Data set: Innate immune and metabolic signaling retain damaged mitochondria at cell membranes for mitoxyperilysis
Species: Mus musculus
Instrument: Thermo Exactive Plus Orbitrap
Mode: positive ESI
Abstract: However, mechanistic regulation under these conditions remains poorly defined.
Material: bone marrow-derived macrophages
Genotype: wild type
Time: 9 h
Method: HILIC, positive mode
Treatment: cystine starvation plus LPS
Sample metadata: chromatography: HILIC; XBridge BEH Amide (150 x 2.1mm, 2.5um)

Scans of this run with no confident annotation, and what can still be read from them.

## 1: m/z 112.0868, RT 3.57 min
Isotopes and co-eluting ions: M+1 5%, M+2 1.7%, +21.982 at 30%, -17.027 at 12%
strong (>30%): 70.0526 71.0366 112.0868 [C5H10N3+ precursor]
medium (5-30%): 70.0651 [C4H8N+ (CH2N2 lost)] 71.0604 [C3H7N2+ (C2H3N lost)] 85.0760 [C4H9N2+ (HCN lost)] 95.0603 [C5H7N2+ (NH3 lost)]
weak (<5%): 54.0341 [C3H4N+ (C2H6N2 lost)] 55.0181 56.0497 59.0606 [C2H7N2+ (C3H3N lost)] 68.0495 [C4H6N+ (CH4N2 lost)] 70.0288 83.0603
Result: Likely formula C5H9N3 ([M+H]+, ion C5H10N3+). (p = 0.82)

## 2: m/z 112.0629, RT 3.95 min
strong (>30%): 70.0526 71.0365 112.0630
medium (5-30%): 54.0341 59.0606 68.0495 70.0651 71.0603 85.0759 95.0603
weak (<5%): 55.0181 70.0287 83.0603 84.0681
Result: Mass differences fit C2H2O to 70.0526. Low-mass fragments fit 95.0603 C5H7N2+, 71.0603 C3H7N2+, 70.0651 C4H8N+, 68.0495 C4H6N+, 59.0606 C2H7N2+, 54.0341 C3H4N+. The spectrum may be mixed.

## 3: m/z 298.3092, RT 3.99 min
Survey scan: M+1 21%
strong (>30%): 298.3097 [C19H40NO+ precursor]
medium (5-30%): 57.0701 [C4H9+] 71.0855 [C5H11+]
weak (<5%): 55.0545 [C4H7+] 69.0699 [C5H9+] 74.0600 [C3H8NO+] 81.0698 [C6H9+] 83.0854 [C6H11+] 85.1011 [C6H13+] 95.0855 [C7H11+] 97.1011 [C7H13+] 102.0913 [C5H12NO+] 116.1068 [C6H14NO+] 121.1011 [C9H13+]
Result: Ion formula probably C19H40NO+. This spectrum alone may not be enough to confirm it. (p = 0.78)

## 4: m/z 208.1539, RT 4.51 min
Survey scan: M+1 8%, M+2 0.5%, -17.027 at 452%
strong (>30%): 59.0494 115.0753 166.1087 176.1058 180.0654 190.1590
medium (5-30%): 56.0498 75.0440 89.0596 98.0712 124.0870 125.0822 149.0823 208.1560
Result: Ion formula probably C9H22NO4+.

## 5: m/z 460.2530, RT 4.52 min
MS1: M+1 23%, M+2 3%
strong (>30%): 123.1167 [C9H15+] 216.1227 [C10H18NO4+] 246.1331 [C11H20NO5+]
medium (5-30%): 81.0698 [C6H9+] 84.0807 [C5H10N+] 99.0440 [C5H7O2+] 101.0233 [C4H5O3+] 102.0913 [C5H12NO+] 115.0389 [C5H7O3+] 119.0855 [C9H11+] 135.0803 [C9H11O+] 145.0495 [C6H9O4+] 159.0651 [C7H11O4+] 189.0756 [C8H13O5+]
Result: Likely formula C22H37NO9 ([M+H]+, ion C22H38NO9+). (p = 0.85).
Structure candidates for C22H37NO9 [M+H]+, most likely first: COC(=O)CCC(=O)OC1CC(C)(C)N(CCOC(=O)CCC(=O)OCCO)C(C)(C)C1 (in silico), p=0.20; other, p=0.80

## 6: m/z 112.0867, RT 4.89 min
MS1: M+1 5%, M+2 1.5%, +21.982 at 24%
strong (>30%): 70.0526 71.0365 112.0868 [C5H10N3+ precursor]
medium (5-30%): 70.0651 [C4H8N+ (CH2N2 lost)] 71.0604 [C3H7N2+ (C2H3N lost)] 95.0603 [C5H7N2+ (NH3 lost)]
weak (<5%): 54.0341 [C3H4N+ (C2H6N2 lost)] 55.0181 59.0606 [C2H7N2+ (C3H3N lost)] 68.0495 [C4H6N+ (CH4N2 lost)] 70.0287 81.0446 84.0682 85.0759 [C4H9N2+ (HCN lost)]
Result: Likely formula C5H9N3 ([M+H]+, ion C5H10N3+). (p = 0.82)

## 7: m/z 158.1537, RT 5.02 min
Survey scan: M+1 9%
strong (>30%): 158.1539 [C9H20NO+ precursor]
medium (5-30%): 58.0654 [C3H8N+]
weak (<5%): 57.0701 [C4H9+] 59.0494 [C3H7O+ (C6H13N lost)] 59.0606 85.0647 [C5H9O+ (C4H11N lost)] 87.0553 99.0552 102.0913 [C5H12NO+ (C4H8 lost)] 116.0817 116.9719 117.0212 123.1168 [C9H15+ (H2O + NH3 lost)] 152.9693
Result: [M+H]+ of C9H19NO, probably 2,2,6,6-Tetramethyl-4-piperidinol, CC1(C)CC(O)CC(C)(C)N1. (p = 0.73).
Structure candidates for C9H19NO [M+H]+, most likely first: 2,2,6,6-Tetramethyl-4-piperidinol, CC1(C)CC(O)CC(C)(C)N1, p=0.73; other, p=0.27

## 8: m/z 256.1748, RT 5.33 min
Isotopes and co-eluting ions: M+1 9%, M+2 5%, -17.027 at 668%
strong (>30%): 89.0596 [C4H9O2+] 133.0859 [C6H13O3+]
medium (5-30%): 112.0505 239.1489 [C10H23O6+ (NH3 lost)]
weak (<5%): 107.0703 151.0963 173.8056 177.1124 178.8223 195.1229 196.1416 256.1773 [C10H26NO6+ precursor]
Result: [M+NH4]+ of C10H22O6; probably pentaethylene glycol, OCCOCCOCCOCCOCCO or a near isomer. Likely class: Organooxygen compounds. (p = 0.72).
Structure candidates for C10H22O6 [M+NH4]+, most likely first: pentaethylene glycol, OCCOCCOCCOCCOCCO, p=0.44; other, p=0.56

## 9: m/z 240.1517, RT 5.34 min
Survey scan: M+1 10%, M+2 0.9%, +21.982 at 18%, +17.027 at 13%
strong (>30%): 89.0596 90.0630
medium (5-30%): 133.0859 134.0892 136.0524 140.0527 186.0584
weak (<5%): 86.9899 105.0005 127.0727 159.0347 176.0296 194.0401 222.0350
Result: Likely formula C10H22O6 ([M+H]+, ion C10H23O6+). The selected precursor is its M+1 isotope peak. (p = 0.84)

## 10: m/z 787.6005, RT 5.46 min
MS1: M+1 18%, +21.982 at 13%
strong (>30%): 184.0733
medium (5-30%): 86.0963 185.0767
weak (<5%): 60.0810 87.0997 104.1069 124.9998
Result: Composition C44H85NO8P+; not identified further. Likely class: Glycerophospholipids. The selected precursor is its M+1 isotope peak. (p = 0.92)

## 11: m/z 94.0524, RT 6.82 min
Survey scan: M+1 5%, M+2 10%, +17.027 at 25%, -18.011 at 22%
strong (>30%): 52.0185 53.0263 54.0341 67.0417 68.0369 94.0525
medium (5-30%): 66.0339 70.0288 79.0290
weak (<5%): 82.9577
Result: Mass differences fit HCN to 67.0417. Low-mass fragments fit 79.0290 C4H3N2+, 66.0339 C4H4N+, 54.0341 C3H4N+, 52.0185 C3H2N+.

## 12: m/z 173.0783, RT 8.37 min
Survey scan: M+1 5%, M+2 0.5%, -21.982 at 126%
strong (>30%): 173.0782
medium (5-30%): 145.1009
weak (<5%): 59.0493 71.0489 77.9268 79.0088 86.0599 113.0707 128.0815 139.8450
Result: Low-mass fragments fit 128.0815 C5H10N3O+, 113.0707 C5H9N2O+, 59.0493 C3H7O+.

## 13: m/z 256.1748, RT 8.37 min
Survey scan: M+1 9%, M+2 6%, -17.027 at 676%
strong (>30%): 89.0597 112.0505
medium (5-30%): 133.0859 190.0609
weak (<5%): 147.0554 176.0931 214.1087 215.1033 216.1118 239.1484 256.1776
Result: Composition C10H26NO6+; not identified further. This scan alone may not settle the call.

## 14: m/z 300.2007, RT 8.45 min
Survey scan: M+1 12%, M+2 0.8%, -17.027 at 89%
strong (>30%): 89.0596 [C4H9O2+] 133.0859 [C6H13O3+]
medium (5-30%): 177.1121 270.2784 282.2788
weak (<5%): 57.0701 58.0653 60.0446 69.0336 107.0702 123.1167 136.0837 254.2841 283.1750
Result: [M+NH4]+ of C12H26O7, probably Hexaethylene glycol, OCCOCCOCCOCCOCCOCCO. Likely class: Organooxygen compounds. (p = 0.85).
Structure candidates for C12H26O7 [M+NH4]+, most likely first: Hexaethylene glycol, OCCOCCOCCOCCOCCOCCO, p=0.85; other, p=0.15

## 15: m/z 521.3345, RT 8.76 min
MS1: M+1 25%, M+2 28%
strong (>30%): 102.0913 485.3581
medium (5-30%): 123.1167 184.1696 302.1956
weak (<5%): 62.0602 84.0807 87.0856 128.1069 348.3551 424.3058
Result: Mass differences fit HCl to 485.3581. Low-mass fragments fit 123.1167 C9H15+, 102.0913 C5H12NO+.
